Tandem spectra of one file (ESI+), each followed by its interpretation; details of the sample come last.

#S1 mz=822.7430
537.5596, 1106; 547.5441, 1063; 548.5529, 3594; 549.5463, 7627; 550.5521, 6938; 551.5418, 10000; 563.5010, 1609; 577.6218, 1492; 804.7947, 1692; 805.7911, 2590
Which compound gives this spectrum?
Ion formula C51H98NO6+; adduct and structure open. Likely class: Glycerolipids. The selected precursor is its M+2 isotope peak. Retention time: 27.5 min.

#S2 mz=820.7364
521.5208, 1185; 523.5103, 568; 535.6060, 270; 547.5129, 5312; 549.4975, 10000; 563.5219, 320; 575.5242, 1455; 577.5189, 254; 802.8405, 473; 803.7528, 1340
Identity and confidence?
Best ion formula, uncertain: C51H98NO6+. Retention time: 27.6 min.

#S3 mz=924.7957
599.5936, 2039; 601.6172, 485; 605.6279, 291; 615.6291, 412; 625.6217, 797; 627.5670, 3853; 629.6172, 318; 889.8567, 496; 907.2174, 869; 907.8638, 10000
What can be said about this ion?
Best ion formula, uncertain: C59H106NO6+. A better scan would help confirm this. Some main peaks are unassigned, so the spectrum may be mixed. Retention time: 27.6 min.

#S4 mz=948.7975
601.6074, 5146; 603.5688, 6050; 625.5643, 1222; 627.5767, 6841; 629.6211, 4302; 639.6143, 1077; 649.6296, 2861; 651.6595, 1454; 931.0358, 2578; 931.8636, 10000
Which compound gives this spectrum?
Best ion formula, uncertain: C61H106NO6+. Retention time: 27.6 min.

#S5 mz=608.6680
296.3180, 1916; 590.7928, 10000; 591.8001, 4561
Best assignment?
Best ion formula, uncertain: C41H86NO+. A better scan would help confirm this. Retention time: 27.6 min.

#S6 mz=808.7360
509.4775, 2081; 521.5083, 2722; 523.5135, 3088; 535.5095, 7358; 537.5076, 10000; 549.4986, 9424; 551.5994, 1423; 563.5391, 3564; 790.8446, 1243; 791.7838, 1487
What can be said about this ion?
Best ion formula, uncertain: C50H98NO6+. Retention time: 27.6 min.

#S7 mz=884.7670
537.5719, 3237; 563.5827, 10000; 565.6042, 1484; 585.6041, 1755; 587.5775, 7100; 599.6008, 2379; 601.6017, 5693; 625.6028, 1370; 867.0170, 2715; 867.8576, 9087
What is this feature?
Best ion formula, uncertain: C56H102NO6+. Retention time: 27.6 min.

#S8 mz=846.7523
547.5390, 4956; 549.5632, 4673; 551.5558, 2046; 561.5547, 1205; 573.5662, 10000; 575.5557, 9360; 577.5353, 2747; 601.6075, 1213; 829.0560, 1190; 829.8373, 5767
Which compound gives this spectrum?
Best ion formula, uncertain: C53H100NO6+. A better scan would help confirm this. Retention time: 27.6 min.

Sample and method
Source given for the study: soil microbial community
Acquired on: LTQ Orbitrap Velos Pro
Study design: Arid grassland soil was dried at 45 C for 7 days to simulate summer drought, then wet to 19% water content. The soil lipidome was profiled over the first 180 min after wet-up, compared with the dry soil at 0 min.
This injection: material: arid grassland soil; time: 20 min after wet-up; method: LC-MS/MS positive mode, reversed-phase lipidomics; treatment: rewetting with water to 19% gravimetric water
Project: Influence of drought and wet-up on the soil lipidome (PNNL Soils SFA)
Tags: soil lipidomics, drought, wet-up
Repository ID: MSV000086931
